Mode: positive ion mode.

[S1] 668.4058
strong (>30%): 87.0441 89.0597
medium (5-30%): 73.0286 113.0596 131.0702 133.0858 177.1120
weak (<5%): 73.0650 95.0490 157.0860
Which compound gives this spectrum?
Tentative composition C28H62NO16+. This ion alone may not settle the call. It comes off at 3.0 min.
Peak formulas, by exact mass: 73.0286: C3H5O2+ | 73.0650: C4H9O+ | 87.0441: C4H7O2+ | 89.0597: C4H9O2+ | 95.0490: C6H7O+ | 113.0596: C6H9O2+ | 131.0702: C6H11O3+ | 177.1120: C8H17O4+

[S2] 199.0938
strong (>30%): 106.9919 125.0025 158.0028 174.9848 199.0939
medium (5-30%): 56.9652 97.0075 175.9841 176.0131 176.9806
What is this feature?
Tentative composition C8H16NaO4+. Some main peaks are unassigned, so the spectrum may be mixed. It comes off at 3.0 min.

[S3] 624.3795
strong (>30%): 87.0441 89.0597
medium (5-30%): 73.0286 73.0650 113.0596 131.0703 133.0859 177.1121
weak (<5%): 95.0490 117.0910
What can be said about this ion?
Low-mass fragments fit 131.0703 C6H11O3+, 113.0596 C6H9O2+, 89.0597 C4H9O2+, 87.0441 C4H7O2+, 73.0650 C4H9O+, 73.0286 C3H5O2+. Possible markers: 89.0597 (polyethylene glycol unit). It comes off at 2.9 min.

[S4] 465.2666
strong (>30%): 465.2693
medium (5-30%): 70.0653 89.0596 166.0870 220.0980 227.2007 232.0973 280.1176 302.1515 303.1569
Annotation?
Tentative composition C21H38N4NaO6+. This ion alone may not settle the call. It comes off at 3.1 min.
Peak formulas, by exact mass: 70.0653: C4H8N+ | 166.0870: C9H12NO2+ | 227.2007: C14H27O2+ | 232.0973: C13H14NO3+ | 280.1176: C14H18NO5+ | 303.1569: C16H24NaO4+ | 465.2693: C21H38N4NaO6+ (precursor)

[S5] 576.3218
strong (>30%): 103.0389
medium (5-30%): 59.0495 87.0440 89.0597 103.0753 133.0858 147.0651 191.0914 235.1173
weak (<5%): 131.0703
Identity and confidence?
Tentatively COC(=O)CCOCCOCCOCCOCCOCCOCCOCCOCCOCCOCC(=O)O or a related isomer (C24H46O14, [M+NH4]+). It comes off at 2.9 min.
Peak formulas, by exact mass: 59.0495: C3H7O+ | 87.0440: C4H7O2+ | 89.0597: C4H9O2+ | 103.0389: C4H7O3+ | 103.0753: C5H11O2+ | 131.0703: C6H11O3+ | 147.0651: C6H11O4+ | 191.0914: C8H15O5+ | 235.1173: C10H19O6+
Candidates for C24H46O14 [M+NH4]+, with the chance of each: COC(=O)CCOCCOCCOCCOCCOCCOCCOCCOCCOCCOCC(=O)O 0.27 | O=CCOCCOCCOCCOCCOCCOCCOCCOCCOCCOCCOCC(=O)O 0.14 | CC(=O)OCCOCCOCCOCCOCCOCCOCCOCCOCCOCCOCC(=O)O 0.14 | COC(=O)COCCOCCOCCOCCOCCOCCOCCOCCOCCOCC(=O)OC 0.04 | something else 0.41

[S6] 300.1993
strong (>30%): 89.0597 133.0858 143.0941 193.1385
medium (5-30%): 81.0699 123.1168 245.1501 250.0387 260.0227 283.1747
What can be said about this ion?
Low-mass fragments fit 123.1168 C9H15+, 89.0597 C4H9O2+, 81.0699 C6H9+. Possible markers: 89.0597 (polyethylene glycol unit). It comes off at 3.1 min.

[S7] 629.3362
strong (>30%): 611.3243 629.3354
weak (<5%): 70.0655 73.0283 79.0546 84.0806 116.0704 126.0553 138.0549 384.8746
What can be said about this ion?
Neutral losses: H2O to 611.3243. Low-mass fragments fit 138.0549 C7H8NO2+, 126.0553 C6H8NO2+, 116.0704 C5H10NO2+, 84.0806 C5H10N+, 79.0546 C6H7+, 73.0283 C3H5O2+, 70.0655 C4H8N+. Formula candidates: C33H49N4O6S+ (90% of fragment height). It comes off at 2.9 min.

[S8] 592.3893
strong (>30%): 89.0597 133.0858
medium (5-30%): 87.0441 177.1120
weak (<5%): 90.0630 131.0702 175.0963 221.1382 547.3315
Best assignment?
Ion C26H58NO13+, likely [M+NH4]+ of C26H54O13; structure open. It comes off at 2.9 min.
Peak formulas, by exact mass: 87.0441: C4H7O2+ | 89.0597: C4H9O2+ | 131.0702: C6H11O3+ | 177.1120: C8H17O4+
Candidates for C26H54O13 [M+NH4]+, with the chance of each: CCOCCOCCOCCOCCOCCOCCOCCOCCOCCOCCOCCOCCO 0.43 | OCCOCCOCCOCCOCCOCCCCOCCOCCOCCOCCOCCOCCO 0.05 | something else 0.52

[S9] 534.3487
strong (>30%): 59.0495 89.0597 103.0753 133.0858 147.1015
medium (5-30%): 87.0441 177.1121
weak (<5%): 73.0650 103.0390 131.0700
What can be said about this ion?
[M+NH4]+ of C23H48O12, probably COCCOCCOCCOCCOCCOCCOCCOCCOCCOCCOCCO. It comes off at 3.1 min.
Peak formulas, by exact mass: 59.0495: C3H7O+ | 87.0441: C4H7O2+ | 89.0597: C4H9O2+ | 103.0753: C5H11O2+ (piece *CCOCCOC) | 147.1015: C7H15O3+ (piece *CCOCCOCCOC) | 177.1121: C8H17O4+
Candidates for C23H48O12 [M+NH4]+, with the chance of each: COCCOCCOCCOCCOCCOCCOCCOCCOCCOCCOCCO 0.72 | something else 0.28

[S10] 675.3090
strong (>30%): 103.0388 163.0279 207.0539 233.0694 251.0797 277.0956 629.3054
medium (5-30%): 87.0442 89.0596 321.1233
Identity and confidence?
Neutral losses: CH2O2 to 629.3054. Low-mass fragments fit 103.0388 C4H7O3+, 89.0596 C4H9O2+, 87.0442 C4H7O2+. Possible markers: 89.0596 (polyethylene glycol unit). It comes off at 3.0 min.

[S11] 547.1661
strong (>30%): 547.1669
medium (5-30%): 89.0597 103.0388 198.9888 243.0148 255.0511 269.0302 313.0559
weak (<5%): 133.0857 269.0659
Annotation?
Low-mass fragments fit 103.0388 C4H7O3+, 89.0597 C4H9O2+. Possible markers: 89.0597 (polyethylene glycol unit). It comes off at 2.8 min.

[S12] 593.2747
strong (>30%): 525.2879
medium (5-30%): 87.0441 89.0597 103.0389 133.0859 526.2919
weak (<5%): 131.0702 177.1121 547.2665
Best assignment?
Low-mass fragments fit 103.0389 C4H7O3+, 89.0597 C4H9O2+, 87.0441 C4H7O2+. Possible markers: 89.0597 (polyethylene glycol unit). It comes off at 2.8 min.

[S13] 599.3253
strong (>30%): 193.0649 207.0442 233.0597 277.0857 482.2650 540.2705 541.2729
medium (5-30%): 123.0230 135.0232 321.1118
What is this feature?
Tentative composition C25H52NaO14+. This ion alone may not settle the call. It comes off at 3.0 min.

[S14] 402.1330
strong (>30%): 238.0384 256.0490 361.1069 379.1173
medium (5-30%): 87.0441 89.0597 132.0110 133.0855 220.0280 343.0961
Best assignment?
Low-mass fragments fit 89.0597 C4H9O2+, 87.0441 C4H7O2+. Possible markers: 89.0597 (polyethylene glycol unit). It comes off at 2.8 min.

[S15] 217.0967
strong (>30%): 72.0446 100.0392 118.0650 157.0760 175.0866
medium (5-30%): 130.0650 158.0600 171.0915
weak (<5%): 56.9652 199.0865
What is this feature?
Tentatively N-Acetyl-beta-oxotryptamine, CC(=O)NCC(=O)c1c[nH]c2ccccc12 (C12H12N2O2, [M+H]+). It comes off at 2.8 min.
Peak formulas, by exact mass: 72.0446: C3H6NO+ | 100.0392: C4H6NO2+ | 118.0650: C8H8N+ | 130.0650: C9H8N+ | 157.0760: C10H9N2+ | 158.0600: C10H8NO+ | 171.0915: C11H11N2+ | 175.0866: C10H11N2O+
Candidates for C12H12N2O2 [M+H]+, with the chance of each: N-Acetyl-beta-oxotryptamine, CC(=O)NCC(=O)c1c[nH]c2ccccc12 0.70 | N-[(1S)-1-(1H-indol-3-yl)-2-oxoethyl]acetamide, CC(=O)NC(C=O)c1c[nH]c2ccccc12 0.04 | something else 0.26

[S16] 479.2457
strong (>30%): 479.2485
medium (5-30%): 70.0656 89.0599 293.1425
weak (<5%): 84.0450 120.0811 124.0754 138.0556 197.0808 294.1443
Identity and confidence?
Low-mass fragments fit 124.0754 C7H10NO+, 120.0811 C8H10N+, 89.0599 C4H9O2+, 84.0450 C4H6NO+, 70.0656 C4H8N+. Possible markers: 89.0599 (polyethylene glycol unit), 70.0656 (proline immonium). It comes off at 2.9 min.

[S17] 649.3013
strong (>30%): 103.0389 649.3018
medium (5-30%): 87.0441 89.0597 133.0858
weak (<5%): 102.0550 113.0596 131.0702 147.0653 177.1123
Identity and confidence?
Low-mass fragments fit 147.0653 C6H11O4+, 131.0702 C6H11O3+, 113.0596 C6H9O2+, 103.0389 C4H7O3+, 102.0550 C4H8NO2+, 89.0597 C4H9O2+, 87.0441 C4H7O2+. Possible markers: 89.0597 (polyethylene glycol unit). Formula candidates: C25H49N2O17+ (94% of fragment height). It comes off at 3.1 min.

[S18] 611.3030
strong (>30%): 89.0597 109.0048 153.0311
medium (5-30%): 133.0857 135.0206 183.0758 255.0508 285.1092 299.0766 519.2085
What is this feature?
Low-mass fragments fit 89.0597 C4H9O2+. Possible markers: 89.0597 (polyethylene glycol unit). It comes off at 2.7 min.

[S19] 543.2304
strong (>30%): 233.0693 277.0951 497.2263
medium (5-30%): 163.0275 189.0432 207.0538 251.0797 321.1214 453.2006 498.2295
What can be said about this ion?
Tentative composition C26H36N2NaO9+. This ion alone may not settle the call. It comes off at 2.7 min.
Peak formulas, by exact mass: 233.0693: C13H10N2NaO+ | 251.0797: C13H12N2NaO2+ | 277.0951: C15H14N2NaO2+ | 321.1214: C17H18N2NaO3+ | 497.2263: C25H34N2NaO7+

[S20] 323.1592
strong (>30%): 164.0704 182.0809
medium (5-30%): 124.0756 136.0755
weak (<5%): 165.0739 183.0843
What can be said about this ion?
Tentative composition C16H23N2O5+. It comes off at 2.8 min.
Peak formulas, by exact mass: 124.0756: C7H10NO+ | 136.0755: C8H10NO+ | 164.0704: C9H10NO2+ | 182.0809: C9H12NO3+

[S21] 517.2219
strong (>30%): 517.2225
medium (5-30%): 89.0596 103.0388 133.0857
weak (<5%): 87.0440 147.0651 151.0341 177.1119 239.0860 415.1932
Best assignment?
Low-mass fragments fit 147.0651 C6H11O4+, 103.0388 C4H7O3+, 89.0596 C4H9O2+, 87.0440 C4H7O2+. Possible markers: 89.0596 (polyethylene glycol unit). Formula candidates: C19H37N2O14+ (86% of fragment height). It comes off at 2.7 min.

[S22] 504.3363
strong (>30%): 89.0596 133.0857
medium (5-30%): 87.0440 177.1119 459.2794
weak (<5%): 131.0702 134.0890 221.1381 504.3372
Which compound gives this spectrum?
Tentatively CCOCCOCCOCCOCCOCCOCCOCCOCCOCCOCCO (C22H46O11, [M+NH4]+). It comes off at 2.7 min.
Peak formulas, by exact mass: 87.0440: C4H7O2+ | 89.0596: C4H9O2+ | 177.1119: C8H17O4+ | 459.2794: C20H43O11+ | 504.3372: C22H50NO11+ (precursor)
Candidates for C22H46O11 [M+NH4]+, with the chance of each: CCOCCOCCOCCOCCOCCOCCOCCOCCOCCOCCO 0.64 | OCCOCCOCCOCCOCCCCOCCOCCOCCOCCOCCO 0.03 | something else 0.33

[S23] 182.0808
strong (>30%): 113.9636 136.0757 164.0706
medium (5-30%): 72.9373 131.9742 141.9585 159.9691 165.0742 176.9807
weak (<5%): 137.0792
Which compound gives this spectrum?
Ion C9H12NO3+, likely [M+H]+ of C9H11NO3; structure open. It comes off at 2.8 min.
Peak formulas, by exact mass: 136.0757: C8H10NO+ | 164.0706: C9H10NO2+

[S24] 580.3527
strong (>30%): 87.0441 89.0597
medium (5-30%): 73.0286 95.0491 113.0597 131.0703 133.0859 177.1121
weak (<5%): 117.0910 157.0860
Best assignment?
Tentative composition C24H54NO14+. It comes off at 2.8 min.
Peak formulas, by exact mass: 73.0286: C3H5O2+ | 87.0441: C4H7O2+ | 89.0597: C4H9O2+ | 95.0491: C6H7O+ | 113.0597: C6H9O2+ | 117.0910: C6H13O2+ | 131.0703: C6H11O3+ | 157.0860: C8H13O3+ | 177.1121: C8H17O4+
Candidates for C24H50O14 [M+NH4]+, with the chance of each: OCCOCCOCCOCCOCCOCCOCCOCCOCCOCCOCCOCCOO 0.20 | OCCOCCOCCOCCOCCOCCOOCCOCCOCCOCCOCCOCCO 0.04 | something else 0.76

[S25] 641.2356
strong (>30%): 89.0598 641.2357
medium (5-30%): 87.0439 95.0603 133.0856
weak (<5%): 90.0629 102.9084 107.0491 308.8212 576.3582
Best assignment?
Low-mass fragments fit 107.0491 C7H7O+, 95.0603 C5H7N2+, 89.0598 C4H9O2+, 87.0439 C4H7O2+. Possible markers: 89.0598 (polyethylene glycol unit). It comes off at 3.0 min.

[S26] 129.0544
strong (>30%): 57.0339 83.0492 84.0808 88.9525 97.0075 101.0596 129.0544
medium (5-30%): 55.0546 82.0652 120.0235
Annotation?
Neutral losses: CO to 101.0596, CH2O2 to 83.0492, C2H2O3 to 55.0546. Low-mass fragments fit 101.0596 C5H9O2+, 83.0492 C5H7O+, 57.0339 C3H5O+, 55.0546 C4H7+. It comes off at 2.7 min.

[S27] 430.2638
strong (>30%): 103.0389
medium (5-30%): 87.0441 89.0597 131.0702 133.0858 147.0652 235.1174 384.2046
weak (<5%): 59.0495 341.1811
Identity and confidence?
Tentatively CCOC(=O)COCCOCCOCCOCCOCCOCCOCCO (C18H36O10, [M+NH4]+). Likely class: Carboxylic acids and derivatives. It comes off at 3.0 min.
Peak formulas, by exact mass: 59.0495: C3H7O+ | 87.0441: C4H7O2+ | 89.0597: C4H9O2+ | 103.0389: C4H7O3+ | 131.0702: C6H11O3+ | 147.0652: C6H11O4+ | 235.1174: C10H19O6+ | 341.1811: C14H29O9+
Candidates for C18H36O10 [M+NH4]+, with the chance of each: CCOC(=O)COCCOCCOCCOCCOCCOCCOCCO 0.68 | COC(=O)CCOCCOCCOCCOCCOCCOCCOCCO 0.05 | something else 0.27

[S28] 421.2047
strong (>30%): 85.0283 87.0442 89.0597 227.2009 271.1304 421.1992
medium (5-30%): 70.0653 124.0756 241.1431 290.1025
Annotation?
Neutral losses: C6H12O6 to 241.1431. Low-mass fragments fit 124.0756 C7H10NO+, 89.0597 C4H9O2+, 87.0442 C4H7O2+, 85.0283 C4H5O2+, 70.0653 C4H8N+. Possible markers: 89.0597 (polyethylene glycol unit). It comes off at 2.8 min.

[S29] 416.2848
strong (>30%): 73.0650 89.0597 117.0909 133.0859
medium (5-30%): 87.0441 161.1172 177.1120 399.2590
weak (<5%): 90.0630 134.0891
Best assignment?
[M+NH4]+ of C18H38O9, probably 3,6,9,12,15,18,21,24-octaoxahexacosan-1-ol, CCOCCOCCOCCOCCOCCOCCOCCOCCO. It comes off at 3.0 min.
Peak formulas, by exact mass: 73.0650: C4H9O+ (piece *CCOCC) | 87.0441: C4H7O2+ | 89.0597: C4H9O2+ | 117.0909: C6H13O2+ (piece *CCOCCOCC) | 161.1172: C8H17O3+ (piece *CCOCCOCCOCC) | 177.1120: C8H17O4+ | 399.2590: C18H39O9+
Candidates for C18H38O9 [M+NH4]+, with the chance of each: 3,6,9,12,15,18,21,24-octaoxahexacosan-1-ol, CCOCCOCCOCCOCCOCCOCCOCCOCCO 0.74 | something else 0.26

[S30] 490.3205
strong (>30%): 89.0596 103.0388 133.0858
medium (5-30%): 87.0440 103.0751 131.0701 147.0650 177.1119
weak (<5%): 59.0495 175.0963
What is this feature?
Tentatively COCCOCCOCCOCCOCCOCCOCCOCCOCCOCCO (C21H44O11, [M+NH4]+). Likely class: Organooxygen compounds. It comes off at 2.7 min.
Peak formulas, by exact mass: 59.0495: C3H7O+ | 87.0440: C4H7O2+ | 89.0596: C4H9O2+ | 103.0388: C4H7O3+ | 103.0751: C5H11O2+ | 131.0701: C6H11O3+ | 147.0650: C6H11O4+ | 175.0963: C8H15O4+ | 177.1119: C8H17O4+
Candidates for C21H44O11 [M+NH4]+, with the chance of each: COCCOCCOCCOCCOCCOCCOCCOCCOCCOCCO 0.53 | something else 0.47

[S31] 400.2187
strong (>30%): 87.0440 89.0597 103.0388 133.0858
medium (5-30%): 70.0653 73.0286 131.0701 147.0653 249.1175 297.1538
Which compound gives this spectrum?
Ion C16H34NO10+, likely [M+NH4]+ of C16H30O10; structure open. It comes off at 2.7 min.
Peak formulas, by exact mass: 73.0286: C3H5O2+ | 87.0440: C4H7O2+ | 89.0597: C4H9O2+ | 103.0388: C4H7O3+ | 131.0701: C6H11O3+ | 147.0653: C6H11O4+ | 297.1538: C12H25O8+

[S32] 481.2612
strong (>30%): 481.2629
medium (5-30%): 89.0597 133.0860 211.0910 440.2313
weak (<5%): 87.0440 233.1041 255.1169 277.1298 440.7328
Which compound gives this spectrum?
Tentative composition C20H42NaO11+. This scan alone may not settle the call. It comes off at 3.1 min.

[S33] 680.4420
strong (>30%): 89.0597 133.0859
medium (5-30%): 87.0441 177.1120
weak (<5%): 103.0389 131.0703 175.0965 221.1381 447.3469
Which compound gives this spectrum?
Ion C30H66NO15+, likely [M+NH4]+ of C30H62O15; structure open. It comes off at 3.1 min.
Peak formulas, by exact mass: 87.0441: C4H7O2+ | 89.0597: C4H9O2+ | 131.0703: C6H11O3+ | 177.1120: C8H17O4+
Candidates for C30H62O15 [M+NH4]+, with the chance of each: CCOCCOCCOCCOCCOCCOCCOCCOCCOCCOCCOCCOCCOCCOCCO 0.43 | OCCOCCOCCOCCOCCOCCOCCCCOCCOCCOCCOCCOCCOCCOCCO 0.17 | something else 0.40

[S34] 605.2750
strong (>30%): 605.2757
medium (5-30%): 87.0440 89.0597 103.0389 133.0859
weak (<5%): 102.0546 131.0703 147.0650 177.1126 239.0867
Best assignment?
Low-mass fragments fit 131.0703 C6H11O3+, 103.0389 C4H7O3+, 102.0546 C4H8NO2+, 89.0597 C4H9O2+, 87.0440 C4H7O2+. Possible markers: 89.0597 (polyethylene glycol unit). It comes off at 3.0 min.

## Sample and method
Species: Homo sapiens
Instrument: Q Exactive
Study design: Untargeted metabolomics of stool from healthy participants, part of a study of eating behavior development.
Material: stool
Method: C18 RP-UHPLC, Q Exactive, positive mode
Clinical group: healthy
Extract: ethanol-water (9:1)
Dataset: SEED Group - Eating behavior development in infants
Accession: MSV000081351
